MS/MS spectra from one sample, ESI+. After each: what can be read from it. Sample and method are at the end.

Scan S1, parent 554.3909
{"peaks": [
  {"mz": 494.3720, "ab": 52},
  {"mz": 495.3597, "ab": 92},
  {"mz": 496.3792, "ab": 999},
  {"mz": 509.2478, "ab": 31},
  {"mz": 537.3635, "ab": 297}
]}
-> Tentative composition C26H57N3O7P+. A better scan would help confirm this. RT 457 s.

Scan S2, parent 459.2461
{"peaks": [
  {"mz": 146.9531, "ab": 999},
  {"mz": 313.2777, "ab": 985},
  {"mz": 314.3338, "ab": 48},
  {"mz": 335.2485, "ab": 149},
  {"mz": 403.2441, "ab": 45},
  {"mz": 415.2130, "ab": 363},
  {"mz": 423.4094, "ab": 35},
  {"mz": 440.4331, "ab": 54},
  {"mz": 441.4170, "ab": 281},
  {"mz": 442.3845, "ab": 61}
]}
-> Tentative composition C21H41NaO7P+. A better scan would help confirm this. RT 451 s.

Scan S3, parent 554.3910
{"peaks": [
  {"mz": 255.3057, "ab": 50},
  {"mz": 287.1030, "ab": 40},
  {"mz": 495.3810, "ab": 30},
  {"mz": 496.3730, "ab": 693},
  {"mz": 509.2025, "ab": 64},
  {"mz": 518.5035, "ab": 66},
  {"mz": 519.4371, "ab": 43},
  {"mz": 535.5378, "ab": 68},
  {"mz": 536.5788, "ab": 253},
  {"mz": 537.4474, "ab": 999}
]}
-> Tentative composition C26H57N3O7P+. A better scan would help confirm this. RT 436 s.

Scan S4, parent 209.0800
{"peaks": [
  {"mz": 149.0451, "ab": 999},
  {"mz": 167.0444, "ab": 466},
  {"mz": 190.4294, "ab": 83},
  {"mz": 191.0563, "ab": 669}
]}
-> Tentative composition C11H13O4+. Much of the strong signal is not assigned to this ion. RT 398 s.

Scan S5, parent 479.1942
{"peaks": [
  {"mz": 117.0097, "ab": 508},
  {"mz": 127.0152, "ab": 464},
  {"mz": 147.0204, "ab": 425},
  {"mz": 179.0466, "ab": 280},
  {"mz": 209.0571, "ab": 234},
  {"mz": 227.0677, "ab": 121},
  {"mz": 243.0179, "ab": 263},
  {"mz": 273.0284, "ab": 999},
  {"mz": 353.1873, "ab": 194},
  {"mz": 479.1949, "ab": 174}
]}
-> Likely formula C21H36O8P2 ([M+H]+, ion C21H37O8P2+). Estimated probability 0.81. RT 391 s.
Possible structures for C21H36O8P2 [M+H]+ (probability): COP(=O)(OC)OCC1(CO)COP(Oc2ccc(C(C)(C)C)cc2C(C)(C)C)OC1 (in silico): 13%; none of these: 87%
Peak formulas, by exact mass: 127.0152 C2H8O4P+; 147.0204 C5H8O3P+; 179.0466 C6H12O4P+; 209.0571 C7H14O5P+; 243.0179 C6H13O6P2+; 273.0284 C7H15O7P2+; 353.1873 C19H30O4P+; 479.1949 precursor

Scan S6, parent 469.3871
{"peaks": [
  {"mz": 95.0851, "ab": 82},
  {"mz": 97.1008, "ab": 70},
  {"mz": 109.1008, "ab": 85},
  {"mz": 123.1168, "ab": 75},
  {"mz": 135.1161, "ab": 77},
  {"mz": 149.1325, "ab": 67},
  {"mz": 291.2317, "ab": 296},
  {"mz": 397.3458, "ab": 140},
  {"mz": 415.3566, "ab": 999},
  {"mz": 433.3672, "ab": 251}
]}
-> Likely formula C28H52O5 ([M+H]+, ion C28H53O5+). Estimated probability 0.71. RT 396 s.
Peak formulas, by exact mass: 95.0851 C7H11+; 97.1008 C7H13+; 109.1008 C8H13+; 123.1168 C9H15+; 135.1161 C10H15+; 149.1325 C11H17+; 397.3458 C28H45O+ (loss of H8O4); 415.3566 C28H47O2+ (loss of 3 H2O); 433.3672 C28H49O3+ (loss of 2 H2O)

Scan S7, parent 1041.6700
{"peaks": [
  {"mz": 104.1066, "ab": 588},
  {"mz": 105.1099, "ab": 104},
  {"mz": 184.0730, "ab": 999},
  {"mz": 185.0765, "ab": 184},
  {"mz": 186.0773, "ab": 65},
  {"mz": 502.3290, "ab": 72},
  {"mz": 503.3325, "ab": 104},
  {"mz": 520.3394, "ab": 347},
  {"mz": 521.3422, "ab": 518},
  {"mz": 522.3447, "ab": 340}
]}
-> Tentative composition C52H101N2O14P2+. The selected precursor is its M+2 isotope peak. Estimated probability 0.54. RT 409 s.

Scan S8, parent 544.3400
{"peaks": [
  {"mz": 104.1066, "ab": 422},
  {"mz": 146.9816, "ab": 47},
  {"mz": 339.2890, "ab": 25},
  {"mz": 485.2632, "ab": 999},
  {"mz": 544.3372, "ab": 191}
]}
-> Likely the lipid LPC 20:4 (C28H50NO7P, [M+H]+). Estimated probability 0.87. RT 460 s.
Peak formulas, by exact mass: 104.1066 C5H14NO+; 485.2632 C25H42O7P+ (loss of C3H9N); 544.3372 precursor

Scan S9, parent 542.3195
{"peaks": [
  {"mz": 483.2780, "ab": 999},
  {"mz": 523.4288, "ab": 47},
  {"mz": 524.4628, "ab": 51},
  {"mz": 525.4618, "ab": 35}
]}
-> Composition C26H50NNaO7P+; not identified further. A better scan would help confirm this. Much of the strong signal is not assigned to this ion. RT 425 s.

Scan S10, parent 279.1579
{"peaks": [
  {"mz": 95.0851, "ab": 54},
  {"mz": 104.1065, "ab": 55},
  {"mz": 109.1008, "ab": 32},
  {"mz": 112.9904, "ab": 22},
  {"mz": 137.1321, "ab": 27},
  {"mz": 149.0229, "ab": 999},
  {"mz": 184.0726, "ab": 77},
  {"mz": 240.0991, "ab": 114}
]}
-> Tentatively Dibutyl phthalate, CCCCOC(=O)c1ccccc1C(=O)OCCCC or a related isomer (C16H22O4, [M+H]+). Likely class: Benzene and substituted derivatives. Estimated probability 0.50. RT 408 s.
Possible structures for C16H22O4 [M+H]+ (probability): Dibutyl phthalate, CCCCOC(=O)c1ccccc1C(=O)OCCCC: 50%; Diisobutyl phthalate, CC(C)COC(=O)c1ccccc1C(=O)OCC(C)C: 7%; MEHP, CCCCC(CC)COC(=O)c1ccccc1C(=O)O: 5%; none of these: 38%
Peak formulas, by exact mass: 95.0851 C7H11+; 149.0229 C8H5O3+

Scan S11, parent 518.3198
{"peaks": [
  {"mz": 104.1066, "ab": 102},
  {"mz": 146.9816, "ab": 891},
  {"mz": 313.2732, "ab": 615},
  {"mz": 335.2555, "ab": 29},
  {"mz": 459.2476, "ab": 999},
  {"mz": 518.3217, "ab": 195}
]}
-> Tentatively the lipid LPC 16:0 (C24H50NO7P, [M+Na]+). Estimated probability 0.64. RT 439 s.
Peak formulas, by exact mass: 104.1066 C5H14NO+; 146.9816 C2H5NaO4P+; 313.2732 C19H37O3+; 459.2476 C21H41NaO7P+ (loss of C3H9N); 518.3217 precursor

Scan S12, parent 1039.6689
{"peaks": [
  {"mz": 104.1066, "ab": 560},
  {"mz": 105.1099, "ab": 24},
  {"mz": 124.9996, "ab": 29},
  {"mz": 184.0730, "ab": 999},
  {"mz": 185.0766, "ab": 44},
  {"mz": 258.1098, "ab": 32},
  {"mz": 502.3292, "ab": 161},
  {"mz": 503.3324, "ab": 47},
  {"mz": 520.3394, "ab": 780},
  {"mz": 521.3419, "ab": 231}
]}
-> Tentative composition C52H101N2O14P2+. Likely class: Glycerophospholipids. Estimated probability 0.84. RT 406 s.
Peak formulas, by exact mass: 104.1066 C5H14NO+; 184.0730 C5H15NO4P+

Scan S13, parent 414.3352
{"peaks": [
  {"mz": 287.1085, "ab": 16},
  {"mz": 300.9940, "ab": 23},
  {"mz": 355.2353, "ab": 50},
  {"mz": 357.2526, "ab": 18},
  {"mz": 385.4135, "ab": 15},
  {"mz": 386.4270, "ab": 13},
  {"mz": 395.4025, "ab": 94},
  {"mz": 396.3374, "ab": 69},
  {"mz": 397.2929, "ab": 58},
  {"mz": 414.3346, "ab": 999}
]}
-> Tentative composition C27H44NO2+. RT 441 s.

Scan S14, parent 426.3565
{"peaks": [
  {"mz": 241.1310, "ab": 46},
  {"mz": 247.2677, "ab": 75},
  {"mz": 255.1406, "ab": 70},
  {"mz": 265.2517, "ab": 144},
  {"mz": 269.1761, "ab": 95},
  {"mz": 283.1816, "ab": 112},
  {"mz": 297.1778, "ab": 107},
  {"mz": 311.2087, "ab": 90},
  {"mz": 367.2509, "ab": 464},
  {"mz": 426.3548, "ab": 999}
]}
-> Tentative composition C25H48NO4+. A better scan would help confirm this. RT 441 s.

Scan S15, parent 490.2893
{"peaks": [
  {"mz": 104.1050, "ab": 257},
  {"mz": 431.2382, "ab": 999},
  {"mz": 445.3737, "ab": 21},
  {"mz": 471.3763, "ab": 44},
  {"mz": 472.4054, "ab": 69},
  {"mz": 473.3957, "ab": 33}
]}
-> Tentatively the lipid LPC 14:0 (C22H46NO7P, [M+Na]+). Estimated probability 0.62. RT 376 s.

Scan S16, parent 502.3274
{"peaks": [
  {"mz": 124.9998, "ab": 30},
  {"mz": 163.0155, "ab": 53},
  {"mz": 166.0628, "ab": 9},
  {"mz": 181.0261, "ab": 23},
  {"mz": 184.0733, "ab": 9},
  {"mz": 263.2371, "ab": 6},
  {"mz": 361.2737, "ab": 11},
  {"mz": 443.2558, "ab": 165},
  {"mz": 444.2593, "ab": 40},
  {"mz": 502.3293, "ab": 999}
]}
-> Tentative composition C26H49NO6P+. Estimated probability 0.88. RT 407 s.
Peak formulas, by exact mass: 124.9998 C2H6O4P+; 163.0155 C5H8O4P+; 166.0628 C5H13NO3P+; 181.0261 C5H10O5P+; 184.0733 C5H15NO4P+; 361.2737 C23H37O3+; 443.2558 C23H40O6P+ (loss of C3H9N); 502.3293 precursor

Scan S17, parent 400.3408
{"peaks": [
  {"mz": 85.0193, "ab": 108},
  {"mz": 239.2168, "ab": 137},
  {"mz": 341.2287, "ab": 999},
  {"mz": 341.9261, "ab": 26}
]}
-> Composition C23H46NO4+; not identified further. Much of the strong signal is not assigned to this ion. RT 429 s.

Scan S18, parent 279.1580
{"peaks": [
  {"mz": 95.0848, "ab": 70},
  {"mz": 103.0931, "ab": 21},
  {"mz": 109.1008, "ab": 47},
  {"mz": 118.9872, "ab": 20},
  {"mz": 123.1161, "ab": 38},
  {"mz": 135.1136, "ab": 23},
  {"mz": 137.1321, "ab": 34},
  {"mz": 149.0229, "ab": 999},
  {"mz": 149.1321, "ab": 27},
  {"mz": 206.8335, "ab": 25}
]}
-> Tentatively Dibutyl phthalate, CCCCOC(=O)c1ccccc1C(=O)OCCCC or a related isomer (C16H22O4, [M+H]+). Likely class: Benzene and substituted derivatives. Estimated probability 0.51. RT 359 s.
Possible structures for C16H22O4 [M+H]+ (probability): Dibutyl phthalate, CCCCOC(=O)c1ccccc1C(=O)OCCCC: 51%; Diisobutyl phthalate, CC(C)COC(=O)c1ccccc1C(=O)OCC(C)C: 7%; MEHP, CCCCC(CC)COC(=O)c1ccccc1C(=O)O: 5%; none of these: 37%
Peak formulas, by exact mass: 95.0848 C7H11+; 109.1008 C8H13+; 149.0229 C8H5O3+

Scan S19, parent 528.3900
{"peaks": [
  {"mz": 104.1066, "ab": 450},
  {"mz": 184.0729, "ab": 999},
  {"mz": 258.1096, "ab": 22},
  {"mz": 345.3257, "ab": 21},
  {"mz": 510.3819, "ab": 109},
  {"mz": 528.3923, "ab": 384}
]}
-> Fragments with one fitting formula: 104.1066 C5H14NO+. Formula candidates: C28H55N3O4P+, score 0.11. RT 460 s.

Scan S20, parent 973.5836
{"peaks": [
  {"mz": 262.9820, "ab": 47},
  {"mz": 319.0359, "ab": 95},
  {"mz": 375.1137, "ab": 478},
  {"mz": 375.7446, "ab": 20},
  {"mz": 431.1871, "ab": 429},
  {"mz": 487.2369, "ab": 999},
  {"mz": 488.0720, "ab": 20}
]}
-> Tentative composition C58H87O8P2+. A better scan would help confirm this. Estimated probability 0.82. RT 364 s.
Possible structures for C29H43O4P [2M+H]+ (probability): CC(C)(C)c1cc2c(c(C(C)(C)C)c1)OP(=O)(O)Oc1c(cc(C(C)(C)C)cc1C(C)(C)C)C2: 30%; none of these: 70%
Peak formulas, by exact mass: 375.1137 C23H20O3P+

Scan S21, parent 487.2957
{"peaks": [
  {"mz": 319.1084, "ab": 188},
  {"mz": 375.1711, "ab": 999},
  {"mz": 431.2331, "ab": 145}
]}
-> [M+H]+ of C29H43O4P; best candidate, uncertain: CC(C)(C)c1cc2c(c(C(C)(C)C)c1)OP(=O)(O)Oc1c(cc(C(C)(C)C)cc1C(C)(C)C)C2. Likely class: Organic phosphoric acids and derivatives. Estimated probability 0.54. RT 360 s.
Possible structures for C29H43O4P [M+H]+ (probability): CC(C)(C)c1cc2c(c(C(C)(C)C)c1)OP(=O)(O)Oc1c(cc(C(C)(C)C)cc1C(C)(C)C)C2: 54%; CC(C)(C)c1ccc2c(C(C)(C)C)c1Cc1c(C(C)(C)C)ccc(c1C(C)(C)C)OP(=O)(O)O2: 4%; COP1(=O)Oc2c(cc(C(C)(C)C)cc2C(C)(C)C)-c2cc(C(C)(C)C)cc(C(C)(C)C)c2O1: 4%; CC(C)(C)c1cc2c(c(C(C)(C)C)c1)Cc1c(cc(C(C)(C)C)cc1C(C)(C)C)OP(=O)(O)O2: 4%; none of these: 34%
Peak formulas, by exact mass: 319.1084 C17H20O4P+; 375.1711 C21H28O4P+; 431.2331 C25H36O4P+ (loss of C4H8)

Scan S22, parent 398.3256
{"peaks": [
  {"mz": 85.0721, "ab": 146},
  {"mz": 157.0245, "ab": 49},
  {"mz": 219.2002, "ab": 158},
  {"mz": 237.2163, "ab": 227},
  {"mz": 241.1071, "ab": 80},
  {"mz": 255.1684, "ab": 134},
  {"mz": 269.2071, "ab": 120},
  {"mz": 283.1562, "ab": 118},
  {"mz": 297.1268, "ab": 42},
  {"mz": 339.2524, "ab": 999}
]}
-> Tentative composition C23H44NO4+. A better scan would help confirm this. Estimated probability 0.75. RT 375 s.
Peak formulas, by exact mass: 339.2524 C20H35O4+ (loss of C3H9N)

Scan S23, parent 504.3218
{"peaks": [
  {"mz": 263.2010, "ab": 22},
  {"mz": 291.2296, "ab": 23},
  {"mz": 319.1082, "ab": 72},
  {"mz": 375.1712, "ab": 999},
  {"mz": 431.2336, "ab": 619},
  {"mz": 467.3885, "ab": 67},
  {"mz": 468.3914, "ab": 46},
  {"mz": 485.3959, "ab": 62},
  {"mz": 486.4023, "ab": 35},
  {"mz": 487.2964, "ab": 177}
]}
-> Tentative composition C29H47NO4P+. Estimated probability 0.59. RT 371 s.
Possible structures for C29H43O4P [M+NH4]+ (probability): CC(C)(C)c1cc2c(c(C(C)(C)C)c1)OP(=O)(O)Oc1c(cc(C(C)(C)C)cc1C(C)(C)C)C2: 47%; none of these: 53%
Peak formulas, by exact mass: 319.1082 C17H20O4P+; 375.1712 C21H28O4P+; 431.2336 C25H36O4P+ (loss of C4H11N); 487.2964 C29H44O4P+ (loss of NH3)

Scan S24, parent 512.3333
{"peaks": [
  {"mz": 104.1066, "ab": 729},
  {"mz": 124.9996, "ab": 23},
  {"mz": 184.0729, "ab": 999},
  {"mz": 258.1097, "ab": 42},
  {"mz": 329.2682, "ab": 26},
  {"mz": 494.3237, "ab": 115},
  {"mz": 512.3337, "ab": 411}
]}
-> Tentatively the lipid LPC 16:0;O (C24H50NO8P, [M+H]+). Estimated probability 0.97. RT 396 s.
Peak formulas, by exact mass: 104.1066 C5H14NO+; 184.0729 C5H15NO4P+; 258.1097 C8H21NO6P+; 494.3237 C24H49NO7P+ (loss of H2O); 512.3337 precursor

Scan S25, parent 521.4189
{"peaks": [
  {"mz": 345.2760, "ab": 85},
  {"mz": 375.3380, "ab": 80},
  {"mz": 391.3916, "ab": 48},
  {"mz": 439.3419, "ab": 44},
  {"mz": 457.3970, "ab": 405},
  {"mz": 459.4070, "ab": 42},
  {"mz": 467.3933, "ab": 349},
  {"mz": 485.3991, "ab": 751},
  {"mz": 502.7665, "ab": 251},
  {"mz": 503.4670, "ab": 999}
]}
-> Tentative composition C32H57O5+. A better scan would help confirm this. Much of the strong signal is not assigned to this ion. RT 377 s.

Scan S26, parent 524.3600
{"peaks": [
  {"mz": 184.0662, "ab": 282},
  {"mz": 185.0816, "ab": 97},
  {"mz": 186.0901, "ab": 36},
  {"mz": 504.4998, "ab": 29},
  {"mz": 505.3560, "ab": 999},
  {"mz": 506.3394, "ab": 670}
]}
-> Composition C26H53NO7P+; not identified further. The selected precursor is its M+2 isotope peak. RT 463 s.

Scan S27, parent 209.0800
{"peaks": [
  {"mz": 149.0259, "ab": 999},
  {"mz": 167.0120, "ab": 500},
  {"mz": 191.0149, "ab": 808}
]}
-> Tentative composition C11H13O4+. Much of the strong signal is not assigned to this ion. RT 383 s.

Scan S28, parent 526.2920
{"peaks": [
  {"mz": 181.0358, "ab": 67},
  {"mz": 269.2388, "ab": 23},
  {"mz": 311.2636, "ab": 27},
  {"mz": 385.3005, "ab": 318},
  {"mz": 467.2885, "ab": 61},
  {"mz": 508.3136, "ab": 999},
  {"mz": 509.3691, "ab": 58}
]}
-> Tentative composition C30H36N7O2+. A better scan would help confirm this. RT 402 s.

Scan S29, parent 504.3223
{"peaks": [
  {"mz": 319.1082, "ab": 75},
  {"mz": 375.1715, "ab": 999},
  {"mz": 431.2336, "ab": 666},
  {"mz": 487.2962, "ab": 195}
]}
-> Tentative composition C29H47NO4P+. Estimated probability 0.59. RT 335 s.
Possible structures for C29H43O4P [M+NH4]+ (probability): CC(C)(C)c1cc2c(c(C(C)(C)C)c1)OP(=O)(O)Oc1c(cc(C(C)(C)C)cc1C(C)(C)C)C2: 47%; none of these: 53%
Peak formulas, by exact mass: 319.1082 C17H20O4P+; 375.1715 C21H28O4P+; 431.2336 C25H36O4P+ (loss of C4H11N); 487.2962 C29H44O4P+ (loss of NH3)

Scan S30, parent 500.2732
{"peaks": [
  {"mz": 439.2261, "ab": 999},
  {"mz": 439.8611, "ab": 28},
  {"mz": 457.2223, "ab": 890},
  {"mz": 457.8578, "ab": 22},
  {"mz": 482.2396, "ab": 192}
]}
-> Composition C23H44NNaO7P+; not identified further. A better scan would help confirm this. RT 419 s.

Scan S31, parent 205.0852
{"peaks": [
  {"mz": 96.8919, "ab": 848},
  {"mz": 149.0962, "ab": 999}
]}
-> Tentative composition C12H13O3+. A better scan would help confirm this. Estimated probability 0.82. RT 433 s.
Possible structures for C12H12O3 [M+H]+ (probability): 3,5,6-trimethylbenzene-1,2,4-tricarbaldehyde, Cc1c(C)c(C=O)c(C=O)c(C)c1C=O: 16%; O=Cc1oc2c(c1C1CC1)C(=O)CCC2: 4%; none of these: 80%
Peak formulas, by exact mass: 149.0962 C10H13O+ (loss of C2O2)

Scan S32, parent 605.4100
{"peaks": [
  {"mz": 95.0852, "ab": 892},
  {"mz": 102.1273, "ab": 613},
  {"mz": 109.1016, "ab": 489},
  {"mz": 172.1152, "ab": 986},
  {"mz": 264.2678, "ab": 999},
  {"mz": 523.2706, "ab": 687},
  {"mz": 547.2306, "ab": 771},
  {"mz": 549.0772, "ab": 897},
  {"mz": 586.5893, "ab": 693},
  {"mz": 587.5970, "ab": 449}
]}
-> Fragments with one fitting formula: 109.1016 C8H13+, 102.1273 C6H16N+, 95.0852 C7H11+. RT 326 s.

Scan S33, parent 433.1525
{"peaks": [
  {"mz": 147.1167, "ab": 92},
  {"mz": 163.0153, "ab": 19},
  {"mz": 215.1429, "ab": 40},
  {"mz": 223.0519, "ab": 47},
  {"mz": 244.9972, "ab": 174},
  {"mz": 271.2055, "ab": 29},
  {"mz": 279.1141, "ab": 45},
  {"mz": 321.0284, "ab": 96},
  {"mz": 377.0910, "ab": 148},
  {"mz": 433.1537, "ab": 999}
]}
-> Neutral losses: C4H8 to 377.0910. Fragments with one fitting formula: 147.1167 C11H15+. Formula candidates: C24H27NaO4P+, score 0.27. RT 453 s.

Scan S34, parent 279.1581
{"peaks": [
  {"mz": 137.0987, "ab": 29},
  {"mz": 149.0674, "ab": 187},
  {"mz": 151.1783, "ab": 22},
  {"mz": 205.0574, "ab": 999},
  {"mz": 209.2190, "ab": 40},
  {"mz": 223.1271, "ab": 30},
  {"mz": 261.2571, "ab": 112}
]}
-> Composition C16H23O4+; not identified further. A better scan would help confirm this. Much of the strong signal is not assigned to this ion. RT 455 s.

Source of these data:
Source: Homo sapiens
Instrument: LTQ Velos ETD
Study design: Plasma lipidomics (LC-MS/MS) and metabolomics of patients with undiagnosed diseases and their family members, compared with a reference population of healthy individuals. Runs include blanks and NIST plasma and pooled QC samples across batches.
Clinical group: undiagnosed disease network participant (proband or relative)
Material: blood plasma
Method: LC-MS/MS lipidomics, positive mode
Project: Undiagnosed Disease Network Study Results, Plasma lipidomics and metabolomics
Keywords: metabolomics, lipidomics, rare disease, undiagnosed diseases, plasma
